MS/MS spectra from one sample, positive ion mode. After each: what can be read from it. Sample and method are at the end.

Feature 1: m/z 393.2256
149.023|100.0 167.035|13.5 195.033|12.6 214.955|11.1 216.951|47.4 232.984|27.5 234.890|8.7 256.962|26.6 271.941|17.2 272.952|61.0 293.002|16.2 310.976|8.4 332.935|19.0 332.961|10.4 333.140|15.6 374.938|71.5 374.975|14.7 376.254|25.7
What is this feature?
Tentative composition C22H33O6+. Retention 1122 s.

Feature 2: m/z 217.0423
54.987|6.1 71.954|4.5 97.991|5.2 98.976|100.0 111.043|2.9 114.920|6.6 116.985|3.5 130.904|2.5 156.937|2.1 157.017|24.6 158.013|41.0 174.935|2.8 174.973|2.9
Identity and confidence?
Reads as iron adduct ion (FeC10H13N2+). Estimated probability 0.71. Retention 1105 s.

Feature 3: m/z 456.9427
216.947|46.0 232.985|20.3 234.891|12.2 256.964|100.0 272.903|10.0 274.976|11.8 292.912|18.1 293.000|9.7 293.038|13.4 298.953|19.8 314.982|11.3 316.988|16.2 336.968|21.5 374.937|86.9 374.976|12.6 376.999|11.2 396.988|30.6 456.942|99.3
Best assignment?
Reads as inorganic or metal-containing ion. Estimated probability 0.80. Retention 1097 s.

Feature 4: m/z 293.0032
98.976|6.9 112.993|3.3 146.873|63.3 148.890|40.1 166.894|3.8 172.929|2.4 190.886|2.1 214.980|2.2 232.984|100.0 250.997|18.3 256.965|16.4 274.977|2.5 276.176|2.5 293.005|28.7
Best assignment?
Reads as inorganic or metal-containing ion. Estimated probability 0.80. Retention 1096 s.

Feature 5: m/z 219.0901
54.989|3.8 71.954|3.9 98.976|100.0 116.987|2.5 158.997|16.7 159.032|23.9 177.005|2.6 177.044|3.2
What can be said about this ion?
Reads as metal adduct ion. Estimated probability 0.71. Retention 1112 s.

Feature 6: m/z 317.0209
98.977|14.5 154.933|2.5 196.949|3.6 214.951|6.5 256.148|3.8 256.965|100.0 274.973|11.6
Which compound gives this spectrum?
Reads as inorganic or metal-containing ion. Estimated probability 0.80. Retention 1112 s.

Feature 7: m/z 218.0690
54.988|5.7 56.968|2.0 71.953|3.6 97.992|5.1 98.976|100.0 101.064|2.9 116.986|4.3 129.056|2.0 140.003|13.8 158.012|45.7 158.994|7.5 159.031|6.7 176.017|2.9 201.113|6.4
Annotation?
Reads as calcium adduct ion (CaC7H16NO4+). Estimated probability 0.62. Retention 1112 s.

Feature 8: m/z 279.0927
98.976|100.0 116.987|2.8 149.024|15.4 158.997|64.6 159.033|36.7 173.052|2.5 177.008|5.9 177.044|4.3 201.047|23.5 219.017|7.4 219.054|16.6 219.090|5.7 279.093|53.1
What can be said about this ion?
The ion is C18H16OP+. Some main peaks are unassigned, so the spectrum may be mixed. Retention 1149 s.

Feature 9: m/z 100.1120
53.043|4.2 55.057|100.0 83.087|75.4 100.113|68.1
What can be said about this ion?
The ion is C6H14N+. Retention 1106 s.

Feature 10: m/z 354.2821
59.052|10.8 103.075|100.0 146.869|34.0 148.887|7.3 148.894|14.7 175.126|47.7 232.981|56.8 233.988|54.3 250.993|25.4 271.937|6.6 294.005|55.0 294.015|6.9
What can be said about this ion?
Tentative composition C17H40NO6+. Some main peaks are unassigned, so the spectrum may be mixed. Retention 1113 s.

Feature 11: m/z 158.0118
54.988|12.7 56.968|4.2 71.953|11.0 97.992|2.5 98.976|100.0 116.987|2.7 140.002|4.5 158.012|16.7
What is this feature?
Reads as inorganic or metal-containing ion. Estimated probability 0.80. Retention 1104 s.

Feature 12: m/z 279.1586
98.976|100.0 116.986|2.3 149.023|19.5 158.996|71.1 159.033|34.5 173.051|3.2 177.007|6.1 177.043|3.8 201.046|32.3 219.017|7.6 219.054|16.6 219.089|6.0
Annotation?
Reads as calcium adduct ion (CaC10H27N2O4+). Estimated probability 0.73. Retention 1191 s.

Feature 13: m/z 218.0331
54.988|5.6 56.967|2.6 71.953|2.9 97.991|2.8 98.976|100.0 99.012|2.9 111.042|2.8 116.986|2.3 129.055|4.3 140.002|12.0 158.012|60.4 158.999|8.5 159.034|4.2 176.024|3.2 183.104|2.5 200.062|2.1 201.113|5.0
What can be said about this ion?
Reads as calcium adduct ion (CaC6H12NO5+). Estimated probability 0.62. Retention 1148 s.

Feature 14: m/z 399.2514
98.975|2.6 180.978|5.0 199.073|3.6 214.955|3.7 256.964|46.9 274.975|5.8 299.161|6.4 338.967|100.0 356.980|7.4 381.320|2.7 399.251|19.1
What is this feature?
Tentative composition C18H40O7P+. Some main peaks are unassigned, so the spectrum may be mixed. Retention 1146 s.

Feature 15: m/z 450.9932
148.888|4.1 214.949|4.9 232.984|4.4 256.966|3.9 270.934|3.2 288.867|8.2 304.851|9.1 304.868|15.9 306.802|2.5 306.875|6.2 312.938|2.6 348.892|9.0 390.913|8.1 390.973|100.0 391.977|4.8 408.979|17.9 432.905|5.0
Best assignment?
Reads as inorganic or metal-containing ion. A better scan would help confirm this. Estimated probability 0.53. Retention 1097 s.

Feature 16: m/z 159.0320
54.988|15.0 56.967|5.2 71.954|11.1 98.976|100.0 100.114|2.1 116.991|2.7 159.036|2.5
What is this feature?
Reads as inorganic or metal-containing ion. Estimated probability 0.80. Retention 1111 s.

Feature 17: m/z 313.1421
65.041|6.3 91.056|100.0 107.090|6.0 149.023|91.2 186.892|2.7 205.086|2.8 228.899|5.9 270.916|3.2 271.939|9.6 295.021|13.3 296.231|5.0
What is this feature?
The ion is C19H21O4+. A better scan would help confirm this. Retention 1112 s.

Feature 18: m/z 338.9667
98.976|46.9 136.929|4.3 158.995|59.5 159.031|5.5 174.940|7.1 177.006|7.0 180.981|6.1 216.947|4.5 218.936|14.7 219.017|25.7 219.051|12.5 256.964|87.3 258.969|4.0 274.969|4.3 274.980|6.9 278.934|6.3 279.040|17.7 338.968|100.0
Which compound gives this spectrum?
Reads as inorganic or metal-containing ion. A better scan would help confirm this. Estimated probability 0.77. Retention 1097 s.

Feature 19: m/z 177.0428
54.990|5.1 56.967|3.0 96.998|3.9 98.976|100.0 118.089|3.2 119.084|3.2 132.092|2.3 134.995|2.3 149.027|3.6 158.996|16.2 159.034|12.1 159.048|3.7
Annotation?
Reads as metal adduct ion. Estimated probability 0.84. Retention 1111 s.

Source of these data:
Sample origin: Homo sapiens
Material: fasted plasma
Clinical group: healthy control
Method: positive mode QTOF
Dataset: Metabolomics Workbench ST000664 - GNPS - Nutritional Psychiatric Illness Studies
